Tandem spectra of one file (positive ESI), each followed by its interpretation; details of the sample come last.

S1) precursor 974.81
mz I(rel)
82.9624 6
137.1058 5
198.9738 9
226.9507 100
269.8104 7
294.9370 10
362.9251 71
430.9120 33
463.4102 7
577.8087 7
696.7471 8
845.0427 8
Likely salt cluster ion: C14H14O28Na15+. Confidence 0.67. Elutes at 1283 s.

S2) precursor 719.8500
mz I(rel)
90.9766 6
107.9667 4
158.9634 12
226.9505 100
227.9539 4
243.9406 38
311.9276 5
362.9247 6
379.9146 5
Likely salt cluster ion: C9H9NO21Na11+. Confidence 0.83. Elutes at 1272 s.

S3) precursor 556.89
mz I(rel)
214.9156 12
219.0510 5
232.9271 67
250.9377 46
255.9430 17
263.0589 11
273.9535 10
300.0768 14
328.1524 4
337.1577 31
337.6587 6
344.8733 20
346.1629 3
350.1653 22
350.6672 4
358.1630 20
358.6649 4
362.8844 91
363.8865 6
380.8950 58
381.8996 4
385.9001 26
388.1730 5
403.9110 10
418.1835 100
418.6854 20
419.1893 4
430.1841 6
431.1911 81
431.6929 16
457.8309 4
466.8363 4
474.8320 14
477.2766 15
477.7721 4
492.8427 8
Likely inorganic or metal-containing ion. This scan alone may not settle the call. Confidence 0.78. Elutes at 1302 s.

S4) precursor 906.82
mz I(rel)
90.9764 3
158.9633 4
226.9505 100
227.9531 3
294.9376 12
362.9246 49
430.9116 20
Likely salt cluster ion: C13H13O26Na14+. Confidence 0.90. Elutes at 1280 s.

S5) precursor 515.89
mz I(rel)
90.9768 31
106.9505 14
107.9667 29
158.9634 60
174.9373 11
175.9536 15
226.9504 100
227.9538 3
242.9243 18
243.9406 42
Likely inorganic or metal-containing ion. Confidence 0.80. Elutes at 1277 s.

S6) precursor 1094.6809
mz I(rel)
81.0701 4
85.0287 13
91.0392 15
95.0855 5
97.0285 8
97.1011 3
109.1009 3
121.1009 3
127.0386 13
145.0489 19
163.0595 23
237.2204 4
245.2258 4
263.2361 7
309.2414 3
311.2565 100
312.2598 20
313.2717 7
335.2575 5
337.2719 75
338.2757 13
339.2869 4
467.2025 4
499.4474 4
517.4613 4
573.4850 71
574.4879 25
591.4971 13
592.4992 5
Small ions: 97.0285 C5H5O2+, 91.0392 C3H7O3+, 85.0287 C4H5O2+. No formula scored well. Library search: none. Elutes at 1281 s.

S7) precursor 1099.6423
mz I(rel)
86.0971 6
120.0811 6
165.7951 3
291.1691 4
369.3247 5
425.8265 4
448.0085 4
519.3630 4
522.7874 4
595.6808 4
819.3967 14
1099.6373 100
Small ions: 120.0811 C8H10N+, 86.0971 C5H12N+. No formula scored well. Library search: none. Elutes at 1301 s.

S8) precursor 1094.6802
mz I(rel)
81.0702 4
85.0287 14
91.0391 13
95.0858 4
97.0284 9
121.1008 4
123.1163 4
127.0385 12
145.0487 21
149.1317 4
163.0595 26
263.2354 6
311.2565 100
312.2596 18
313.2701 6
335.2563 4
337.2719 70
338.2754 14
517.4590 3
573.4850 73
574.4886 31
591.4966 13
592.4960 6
Small ions: 91.0391 C3H7O3+, 85.0287 C4H5O2+. No formula scored well. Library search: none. Elutes at 1290 s.

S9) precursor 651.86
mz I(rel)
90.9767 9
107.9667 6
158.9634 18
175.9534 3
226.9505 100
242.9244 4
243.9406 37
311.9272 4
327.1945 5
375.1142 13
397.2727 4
Likely inorganic or metal-containing ion. Confidence 0.80. Elutes at 1275 s.

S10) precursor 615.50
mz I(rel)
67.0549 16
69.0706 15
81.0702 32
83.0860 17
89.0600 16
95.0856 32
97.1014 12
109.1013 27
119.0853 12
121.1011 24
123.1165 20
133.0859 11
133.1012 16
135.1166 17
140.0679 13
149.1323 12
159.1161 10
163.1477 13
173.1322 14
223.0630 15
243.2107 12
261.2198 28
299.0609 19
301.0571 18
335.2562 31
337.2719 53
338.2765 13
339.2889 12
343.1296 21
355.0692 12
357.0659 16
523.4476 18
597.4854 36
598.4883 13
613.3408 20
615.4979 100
Small ions: 109.1013 C8H13+, 95.0856 C7H11+, 81.0702 C6H9+. No formula scored well. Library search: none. Elutes at 1285 s.

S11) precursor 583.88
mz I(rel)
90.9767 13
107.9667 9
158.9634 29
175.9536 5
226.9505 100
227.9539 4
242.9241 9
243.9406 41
Likely inorganic or metal-containing ion. Confidence 0.80. Elutes at 1276 s.

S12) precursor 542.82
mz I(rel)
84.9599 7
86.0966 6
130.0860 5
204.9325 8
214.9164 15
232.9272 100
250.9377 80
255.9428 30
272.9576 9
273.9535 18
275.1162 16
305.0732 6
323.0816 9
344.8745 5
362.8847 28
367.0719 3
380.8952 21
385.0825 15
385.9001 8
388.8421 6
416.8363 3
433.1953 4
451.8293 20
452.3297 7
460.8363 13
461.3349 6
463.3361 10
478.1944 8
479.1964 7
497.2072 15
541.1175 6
Likely inorganic or metal-containing ion. Confidence 0.80. Elutes at 1304 s.

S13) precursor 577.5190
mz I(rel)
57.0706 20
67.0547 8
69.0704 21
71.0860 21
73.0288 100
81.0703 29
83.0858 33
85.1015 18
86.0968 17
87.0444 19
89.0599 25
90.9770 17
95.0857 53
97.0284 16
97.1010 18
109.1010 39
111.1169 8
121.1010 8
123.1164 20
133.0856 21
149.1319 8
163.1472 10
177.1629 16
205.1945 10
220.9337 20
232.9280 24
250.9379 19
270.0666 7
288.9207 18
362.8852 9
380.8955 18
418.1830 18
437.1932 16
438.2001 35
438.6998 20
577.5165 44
Small ions: 109.1010 C8H13+, 95.0857 C7H11+, 73.0288 C3H5O2+. No formula scored well. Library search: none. Elutes at 1296 s.

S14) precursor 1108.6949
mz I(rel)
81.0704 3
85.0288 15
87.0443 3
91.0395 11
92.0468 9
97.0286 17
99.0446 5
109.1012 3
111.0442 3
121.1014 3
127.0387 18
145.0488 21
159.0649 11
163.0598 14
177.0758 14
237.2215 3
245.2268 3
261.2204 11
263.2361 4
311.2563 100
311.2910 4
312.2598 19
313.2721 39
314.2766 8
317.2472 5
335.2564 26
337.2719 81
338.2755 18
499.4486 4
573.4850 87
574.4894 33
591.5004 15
Small ions: 97.0286 C5H5O2+, 91.0395 C3H7O3+, 85.0288 C4H5O2+. No formula scored well. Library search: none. Elutes at 1291 s.

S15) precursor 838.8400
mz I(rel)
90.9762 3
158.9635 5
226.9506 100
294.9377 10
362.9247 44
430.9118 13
Likely salt cluster ion: C12H8O20F6Na11+. Confidence 0.89. Elutes at 1280 s.

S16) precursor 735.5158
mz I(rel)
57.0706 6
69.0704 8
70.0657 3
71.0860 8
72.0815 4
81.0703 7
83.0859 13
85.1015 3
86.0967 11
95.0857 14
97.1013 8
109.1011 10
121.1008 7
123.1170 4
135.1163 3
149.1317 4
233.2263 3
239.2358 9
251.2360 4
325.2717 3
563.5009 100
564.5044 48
Small ions: 95.0857 C7H11+, 86.0967 C5H12N+, 83.0859 C6H11+. No formula scored well. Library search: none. Elutes at 1296 s.

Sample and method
Organism or sample type: Nostoc punctiforme
MS platform: Q Exactive
Preparation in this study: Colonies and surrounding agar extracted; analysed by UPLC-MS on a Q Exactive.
Genotype: wild type
Extract: agar surrounding colonies
Strain: ATCC 29133 (PCC 73102)
Title: Nostoc punctiforme ATCC 29133
